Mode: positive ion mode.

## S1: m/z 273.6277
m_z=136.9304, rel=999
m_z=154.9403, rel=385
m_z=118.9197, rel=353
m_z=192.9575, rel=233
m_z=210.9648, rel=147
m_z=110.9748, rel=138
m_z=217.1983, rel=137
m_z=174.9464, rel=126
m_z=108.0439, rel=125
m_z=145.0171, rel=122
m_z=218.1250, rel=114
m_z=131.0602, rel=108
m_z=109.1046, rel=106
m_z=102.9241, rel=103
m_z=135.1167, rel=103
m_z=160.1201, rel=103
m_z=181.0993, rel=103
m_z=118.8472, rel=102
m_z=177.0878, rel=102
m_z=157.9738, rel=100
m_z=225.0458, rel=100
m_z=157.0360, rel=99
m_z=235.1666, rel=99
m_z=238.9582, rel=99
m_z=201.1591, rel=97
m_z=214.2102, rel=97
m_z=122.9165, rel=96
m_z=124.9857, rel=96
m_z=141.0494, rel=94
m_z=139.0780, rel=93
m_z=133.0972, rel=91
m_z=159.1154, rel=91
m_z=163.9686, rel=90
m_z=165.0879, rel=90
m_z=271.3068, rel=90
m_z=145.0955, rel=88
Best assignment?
Not annotated. RT = 392 s

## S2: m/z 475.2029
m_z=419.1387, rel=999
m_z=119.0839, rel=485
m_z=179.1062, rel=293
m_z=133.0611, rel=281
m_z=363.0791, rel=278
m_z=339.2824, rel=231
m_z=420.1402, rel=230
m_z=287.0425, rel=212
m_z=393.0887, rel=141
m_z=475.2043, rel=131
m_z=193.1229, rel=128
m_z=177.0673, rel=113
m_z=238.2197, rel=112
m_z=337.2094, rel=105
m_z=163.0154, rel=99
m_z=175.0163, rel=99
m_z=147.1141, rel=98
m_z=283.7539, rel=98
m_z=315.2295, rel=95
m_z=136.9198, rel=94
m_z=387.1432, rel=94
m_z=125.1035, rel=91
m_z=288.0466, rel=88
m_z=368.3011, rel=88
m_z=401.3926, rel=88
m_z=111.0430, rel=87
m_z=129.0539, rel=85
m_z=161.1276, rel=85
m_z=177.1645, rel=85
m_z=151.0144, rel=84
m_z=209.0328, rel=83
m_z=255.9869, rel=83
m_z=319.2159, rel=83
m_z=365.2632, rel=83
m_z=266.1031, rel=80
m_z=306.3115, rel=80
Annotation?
Precursor loses C4H8 to 419.1387. RT = 358 s

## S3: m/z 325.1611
m_z=193.0817, rel=999, ion=C9H14NaO3+
m_z=183.0606, rel=633
m_z=181.0868, rel=213, ion=C10H13O3+
m_z=295.1431, rel=160
m_z=194.0910, rel=145
m_z=133.0661, rel=137
m_z=184.0654, rel=126
m_z=295.1168, rel=120, ion=C13H20NaO6+ (loss of C2H6)
m_z=233.1147, rel=119
m_z=210.1233, rel=111
m_z=227.0540, rel=108
m_z=121.0655, rel=102, ion=C8H9O+
m_z=107.0975, rel=97
m_z=197.1196, rel=94
m_z=124.0495, rel=91
m_z=126.0345, rel=91
m_z=155.1212, rel=91
m_z=213.0929, rel=90
m_z=110.0698, rel=88
m_z=165.0490, rel=88
m_z=98.0640, rel=87
m_z=123.0861, rel=87
m_z=135.0773, rel=87, ion=C7H12NaO+
m_z=140.9926, rel=87
m_z=83.9453, rel=84
m_z=114.0890, rel=84
m_z=267.0538, rel=83
m_z=129.0471, rel=82
m_z=150.0604, rel=82
m_z=171.0354, rel=82
m_z=208.1025, rel=82
m_z=255.1224, rel=82, ion=C13H19O5+ (loss of C2H7NaO)
m_z=294.1357, rel=82
m_z=138.0624, rel=80
m_z=170.0253, rel=80
m_z=149.0591, rel=79, ion=C9H9O2+
Identity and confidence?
Best ion formula, uncertain: C15H26NaO6+. A better scan would help confirm this. RT = 181 s

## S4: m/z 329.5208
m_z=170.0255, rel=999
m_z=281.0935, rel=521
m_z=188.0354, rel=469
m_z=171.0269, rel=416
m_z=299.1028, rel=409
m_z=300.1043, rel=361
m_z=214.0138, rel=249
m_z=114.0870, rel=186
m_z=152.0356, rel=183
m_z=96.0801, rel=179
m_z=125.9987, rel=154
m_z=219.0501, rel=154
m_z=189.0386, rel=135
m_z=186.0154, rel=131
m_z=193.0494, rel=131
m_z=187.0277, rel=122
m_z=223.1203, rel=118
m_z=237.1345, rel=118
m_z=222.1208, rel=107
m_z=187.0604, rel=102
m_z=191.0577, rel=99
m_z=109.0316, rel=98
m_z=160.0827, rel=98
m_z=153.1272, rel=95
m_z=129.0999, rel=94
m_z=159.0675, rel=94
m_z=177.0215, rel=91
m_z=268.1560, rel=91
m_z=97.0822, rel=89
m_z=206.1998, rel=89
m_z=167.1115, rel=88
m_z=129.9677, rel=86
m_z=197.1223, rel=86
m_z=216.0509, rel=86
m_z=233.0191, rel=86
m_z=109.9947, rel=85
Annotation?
Unknown. RT = 56 s

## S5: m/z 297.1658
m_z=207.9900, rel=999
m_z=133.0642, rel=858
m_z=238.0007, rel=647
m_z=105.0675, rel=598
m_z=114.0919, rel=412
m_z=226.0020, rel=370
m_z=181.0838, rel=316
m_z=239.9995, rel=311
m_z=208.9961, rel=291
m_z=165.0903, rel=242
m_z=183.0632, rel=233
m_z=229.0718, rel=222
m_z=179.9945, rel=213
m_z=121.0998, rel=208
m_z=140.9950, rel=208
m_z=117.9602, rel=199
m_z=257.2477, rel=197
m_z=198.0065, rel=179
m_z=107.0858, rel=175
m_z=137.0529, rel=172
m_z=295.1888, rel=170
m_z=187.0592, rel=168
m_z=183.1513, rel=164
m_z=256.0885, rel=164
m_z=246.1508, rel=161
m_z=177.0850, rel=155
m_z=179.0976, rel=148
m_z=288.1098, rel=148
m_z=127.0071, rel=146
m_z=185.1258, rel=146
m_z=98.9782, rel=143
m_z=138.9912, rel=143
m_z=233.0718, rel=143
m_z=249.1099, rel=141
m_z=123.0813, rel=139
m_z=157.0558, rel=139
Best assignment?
Fragments with one fitting formula: 123.0813 C8H11O+, 114.0919 C6H12NO+, 107.0858 C8H11+. RT = 183 s

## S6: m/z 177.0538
m_z=149.0223, rel=999, ion=C8H5O3+ (loss of C2H4)
m_z=121.0287, rel=204, ion=C7H5O2+ (loss of C3H4O)
m_z=150.0248, rel=114
m_z=149.0502, rel=54
m_z=93.0346, rel=54, ion=C6H5O+ (loss of C4H4O2)
m_z=105.0686, rel=51, ion=C8H9+ (loss of C2O3)
m_z=151.0325, rel=51
m_z=120.0551, rel=46
m_z=165.9855, rel=45
m_z=150.0534, rel=42
m_z=55.0243, rel=41
Which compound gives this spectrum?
The ion is C10H9O3+. A better scan would help confirm this. RT = 252 s.
Possible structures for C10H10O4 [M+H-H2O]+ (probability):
- 32% Monoethyl phthalate, CCOC(=O)c1ccccc1C(=O)O
- 68% not listed

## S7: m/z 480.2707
m_z=339.2513, rel=999, ion=C20H35O4+
m_z=340.2548, rel=234
m_z=337.2713, rel=186, ion=C21H37O3+
m_z=111.1151, rel=120
m_z=280.2627, rel=104, ion=C18H34NO+
m_z=237.2164, rel=78
m_z=184.0731, rel=69
m_z=281.2579, rel=60
m_z=165.1286, rel=58
m_z=137.1309, rel=57, ion=C10H17+
m_z=95.0835, rel=55
m_z=163.1473, rel=54, ion=C12H19+
m_z=238.2256, rel=53
m_z=149.1273, rel=53
m_z=309.2476, rel=53
m_z=313.0660, rel=53
m_z=194.1171, rel=52, ion=C11H16NO2+
m_z=282.9573, rel=51
m_z=293.1352, rel=51
m_z=313.0942, rel=50
m_z=109.0981, rel=49
m_z=210.1291, rel=49
m_z=345.1545, rel=49
m_z=421.3272, rel=49
m_z=140.0640, rel=49
m_z=325.1420, rel=49, ion=C13H26O7P+
m_z=419.2733, rel=49
m_z=121.0974, rel=47
m_z=177.1567, rel=47
m_z=186.0845, rel=47
m_z=316.2819, rel=47, ion=C18H38NO3+
m_z=385.0937, rel=47
m_z=125.1279, rel=46
m_z=137.0552, rel=46
m_z=251.1880, rel=46
m_z=47.0068, rel=45
What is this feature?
Best ion formula, uncertain: C22H43NO8P+. Class: Glycerophospholipids. RT = 340 s

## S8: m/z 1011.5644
m_z=365.2670, rel=999, ion=C22H37O4+
m_z=339.2889, rel=332
m_z=389.2662, rel=247
m_z=366.2710, rel=187
m_z=506.2851, rel=163
m_z=340.2896, rel=158
m_z=530.2835, rel=116
m_z=164.0068, rel=87
m_z=528.2678, rel=86
m_z=367.2689, rel=76
m_z=481.3066, rel=60
m_z=269.2236, rel=60
m_z=507.2849, rel=60
m_z=531.2878, rel=46
m_z=591.0777, rel=46
m_z=502.2936, rel=46
m_z=503.2851, rel=46
m_z=480.3022, rel=46
m_z=508.2939, rel=44
m_z=437.1909, rel=43
m_z=460.2426, rel=43
Annotation?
Best ion formula, uncertain: C48H89N2O16P2+. Another ion of the same compound would help confirm this. RT = 360 s

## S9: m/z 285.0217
m_z=108.0441, rel=999, ion=C6H6NO+
m_z=156.0112, rel=912, ion=C6H6NO2S+
m_z=92.0488, rel=156, ion=C6H6N+
m_z=130.0163, rel=147, ion=C4H5ClN3+
m_z=157.0135, rel=71
m_z=109.0467, rel=66
Annotation?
[M+H]+ of C10H9ClN4O2S; best candidate, uncertain: Sulfachloropyridazine, Nc1ccc(S(=O)(=O)Nc2ccc(Cl)nn2)cc1. RT = 162 s.
Possible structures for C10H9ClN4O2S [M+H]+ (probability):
- 50% Sulfachloropyridazine, Nc1ccc(S(=O)(=O)Nc2ccc(Cl)nn2)cc1
- 6% Sulfaclozine, Nc1ccc(S(=O)(=O)Nc2cncc(Cl)n2)cc1
- 44% not listed

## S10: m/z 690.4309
m_z=184.0727, rel=999
m_z=690.4308, rel=175, ion=C35H65NO10P+ precursor
m_z=602.0226, rel=127
m_z=552.2607, rel=117
m_z=185.0771, rel=107
m_z=367.2807, rel=65, ion=C22H39O4+
m_z=326.0999, rel=64
m_z=340.1212, rel=63
m_z=336.0423, rel=59
m_z=175.9733, rel=58, ion=C4H3NO5P+
m_z=325.1207, rel=57
m_z=660.0330, rel=57
m_z=455.9880, rel=55
m_z=126.0100, rel=55
m_z=578.8088, rel=54
m_z=265.2542, rel=53
m_z=376.9883, rel=53
m_z=193.1214, rel=52, ion=C12H17O2+
m_z=521.1407, rel=52
m_z=523.8488, rel=51
m_z=104.1030, rel=51
m_z=98.9835, rel=48, ion=H4O4P+
m_z=235.0944, rel=48, ion=C13H15O4+
m_z=292.0439, rel=48
m_z=334.1610, rel=48
m_z=366.9633, rel=48
m_z=229.1419, rel=48, ion=C12H21O4+
m_z=322.0563, rel=48
m_z=309.2364, rel=47
m_z=573.9601, rel=47
m_z=403.0230, rel=46
m_z=507.8850, rel=46
m_z=430.2774, rel=45, ion=C22H40NO7+
m_z=372.1640, rel=45
m_z=389.2477, rel=45
m_z=458.6873, rel=45
Which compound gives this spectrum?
A weak lead: PS 29:2, C35H64NO10P, [M+H]+. RT = 389 s

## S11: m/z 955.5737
m_z=337.2728, rel=999, ion=C21H37O3+
m_z=338.2750, rel=226
m_z=478.2962, rel=154
m_z=479.2974, rel=63
m_z=339.2765, rel=51
m_z=95.0851, rel=44, ion=C7H11+
m_z=184.0729, rel=42
m_z=216.0689, rel=41
Annotation?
Best ion formula, uncertain: C46H89N2O14P2+. Class: Glycerophospholipids. RT = 329 s

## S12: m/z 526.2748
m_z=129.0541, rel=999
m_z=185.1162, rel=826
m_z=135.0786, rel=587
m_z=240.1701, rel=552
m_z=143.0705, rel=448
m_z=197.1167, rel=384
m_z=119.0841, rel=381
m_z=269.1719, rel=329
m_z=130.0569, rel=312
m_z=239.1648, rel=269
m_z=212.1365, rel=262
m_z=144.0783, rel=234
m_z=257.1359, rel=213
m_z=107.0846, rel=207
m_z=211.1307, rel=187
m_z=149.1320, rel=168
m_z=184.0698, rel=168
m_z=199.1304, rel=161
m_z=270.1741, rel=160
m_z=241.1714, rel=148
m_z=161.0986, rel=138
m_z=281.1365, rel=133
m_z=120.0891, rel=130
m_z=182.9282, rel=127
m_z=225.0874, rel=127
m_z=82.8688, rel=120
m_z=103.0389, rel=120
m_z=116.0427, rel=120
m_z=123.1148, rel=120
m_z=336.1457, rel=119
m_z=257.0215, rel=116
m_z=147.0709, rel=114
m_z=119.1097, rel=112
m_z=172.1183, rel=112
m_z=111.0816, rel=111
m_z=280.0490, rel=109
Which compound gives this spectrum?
Fragments with one fitting formula: 149.1320 C11H17+, 103.0389 C4H7O3+. RT = 294 s

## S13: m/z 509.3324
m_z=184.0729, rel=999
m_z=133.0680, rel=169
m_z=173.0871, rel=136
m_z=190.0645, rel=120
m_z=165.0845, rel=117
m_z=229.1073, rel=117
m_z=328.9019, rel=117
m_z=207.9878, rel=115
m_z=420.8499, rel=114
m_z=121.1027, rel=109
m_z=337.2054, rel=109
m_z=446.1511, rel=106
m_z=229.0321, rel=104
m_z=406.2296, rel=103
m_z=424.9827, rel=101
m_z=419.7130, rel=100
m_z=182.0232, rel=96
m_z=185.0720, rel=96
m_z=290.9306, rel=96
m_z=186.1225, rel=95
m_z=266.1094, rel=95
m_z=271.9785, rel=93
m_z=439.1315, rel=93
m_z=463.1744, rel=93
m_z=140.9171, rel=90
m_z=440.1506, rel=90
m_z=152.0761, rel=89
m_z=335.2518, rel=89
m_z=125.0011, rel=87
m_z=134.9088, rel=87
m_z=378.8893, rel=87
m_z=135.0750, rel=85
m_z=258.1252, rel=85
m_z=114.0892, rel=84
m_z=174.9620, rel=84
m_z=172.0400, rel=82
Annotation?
Best ion formula, uncertain: C24H50N2O7P+. A better scan would help confirm this. RT = 316 s

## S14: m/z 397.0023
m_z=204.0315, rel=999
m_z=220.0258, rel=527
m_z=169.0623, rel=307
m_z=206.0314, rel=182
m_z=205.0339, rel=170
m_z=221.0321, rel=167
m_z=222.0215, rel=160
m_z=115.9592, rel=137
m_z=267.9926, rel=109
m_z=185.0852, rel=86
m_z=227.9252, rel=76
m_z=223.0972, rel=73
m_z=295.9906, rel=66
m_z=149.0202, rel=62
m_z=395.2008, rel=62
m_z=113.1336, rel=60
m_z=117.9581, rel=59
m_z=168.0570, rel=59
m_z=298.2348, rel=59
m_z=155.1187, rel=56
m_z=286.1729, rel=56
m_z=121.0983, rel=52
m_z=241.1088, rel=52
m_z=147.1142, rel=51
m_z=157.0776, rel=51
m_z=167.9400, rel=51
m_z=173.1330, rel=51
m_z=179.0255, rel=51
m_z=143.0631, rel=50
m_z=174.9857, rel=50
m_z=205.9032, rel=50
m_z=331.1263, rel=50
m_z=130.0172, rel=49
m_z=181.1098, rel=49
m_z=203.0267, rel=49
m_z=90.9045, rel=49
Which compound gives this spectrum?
Fragments with one fitting formula: 173.1330 C13H17+, 155.1187 C8H15N2O+. RT = 203 s

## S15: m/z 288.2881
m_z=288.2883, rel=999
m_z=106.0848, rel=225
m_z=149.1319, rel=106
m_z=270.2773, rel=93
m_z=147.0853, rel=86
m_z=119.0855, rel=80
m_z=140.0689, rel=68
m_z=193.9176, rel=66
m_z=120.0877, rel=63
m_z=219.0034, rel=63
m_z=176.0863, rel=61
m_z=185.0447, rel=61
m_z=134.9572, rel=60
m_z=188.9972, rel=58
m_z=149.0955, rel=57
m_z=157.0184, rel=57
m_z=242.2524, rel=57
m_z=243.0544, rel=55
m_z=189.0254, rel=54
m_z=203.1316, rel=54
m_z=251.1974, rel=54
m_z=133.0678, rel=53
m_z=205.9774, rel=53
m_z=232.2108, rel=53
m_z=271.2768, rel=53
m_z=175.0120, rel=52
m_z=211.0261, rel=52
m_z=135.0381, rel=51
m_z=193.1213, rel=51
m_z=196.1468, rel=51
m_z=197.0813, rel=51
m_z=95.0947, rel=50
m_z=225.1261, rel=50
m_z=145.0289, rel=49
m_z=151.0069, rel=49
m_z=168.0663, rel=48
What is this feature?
Best ion formula, uncertain: C17H38NO2+. RT = 266 s

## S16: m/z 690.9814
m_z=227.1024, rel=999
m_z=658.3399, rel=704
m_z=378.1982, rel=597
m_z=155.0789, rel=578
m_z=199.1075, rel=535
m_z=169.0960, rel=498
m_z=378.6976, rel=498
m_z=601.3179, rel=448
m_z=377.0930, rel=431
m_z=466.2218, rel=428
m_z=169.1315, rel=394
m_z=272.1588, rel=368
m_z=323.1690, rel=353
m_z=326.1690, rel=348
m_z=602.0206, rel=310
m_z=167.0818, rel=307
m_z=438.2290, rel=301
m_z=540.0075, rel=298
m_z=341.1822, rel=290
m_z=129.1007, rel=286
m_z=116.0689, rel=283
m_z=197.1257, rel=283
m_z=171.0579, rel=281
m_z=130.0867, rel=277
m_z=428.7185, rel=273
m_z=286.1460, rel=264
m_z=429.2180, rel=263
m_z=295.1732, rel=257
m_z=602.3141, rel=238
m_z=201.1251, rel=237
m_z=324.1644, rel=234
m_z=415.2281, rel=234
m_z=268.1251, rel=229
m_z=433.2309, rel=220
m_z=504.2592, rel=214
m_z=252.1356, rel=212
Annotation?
Fragments with one fitting formula: 130.0867 C6H12NO2+, 116.0689 C5H10NO2+. RT = 149 s

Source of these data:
Organism or sample type: Homo sapiens
Instrument: maXis
Run details: method: organic extract, maXis; material: gastrointestinal mucosal biopsy or stool
Data set: Human dataset
Repository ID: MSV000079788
